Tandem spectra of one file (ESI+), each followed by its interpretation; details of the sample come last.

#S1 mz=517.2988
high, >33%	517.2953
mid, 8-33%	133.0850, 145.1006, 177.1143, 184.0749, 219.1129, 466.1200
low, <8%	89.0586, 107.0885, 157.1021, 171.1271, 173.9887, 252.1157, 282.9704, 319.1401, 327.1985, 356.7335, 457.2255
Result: By mass alone: 145.1006 C11H13+, 89.0586 C4H9O2+. Eluted at 4.6 min.

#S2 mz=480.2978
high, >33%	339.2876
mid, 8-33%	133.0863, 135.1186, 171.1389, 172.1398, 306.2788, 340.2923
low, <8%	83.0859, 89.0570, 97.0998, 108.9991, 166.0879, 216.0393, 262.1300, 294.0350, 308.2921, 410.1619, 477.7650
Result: By mass alone: 133.0863 C6H13O3+, 83.0859 C6H11+. Eluted at 5.1 min.

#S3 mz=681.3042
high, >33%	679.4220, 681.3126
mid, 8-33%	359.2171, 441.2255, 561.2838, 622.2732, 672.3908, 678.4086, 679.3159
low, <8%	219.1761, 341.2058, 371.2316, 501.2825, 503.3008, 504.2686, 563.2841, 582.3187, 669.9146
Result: Best ion formula, uncertain: C32H50NaO14+. This scan alone may not settle the call. Much of the strong signal is not assigned to this ion. Eluted at 5.7 min.

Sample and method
Source: Homo sapiens
Instrument: maXis
Study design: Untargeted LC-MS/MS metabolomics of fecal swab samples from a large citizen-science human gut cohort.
Material: feces
Clinical group: healthy
Extract: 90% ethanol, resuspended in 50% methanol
Title: AmericanGut3K dataset
Tags: Fecal
MassIVE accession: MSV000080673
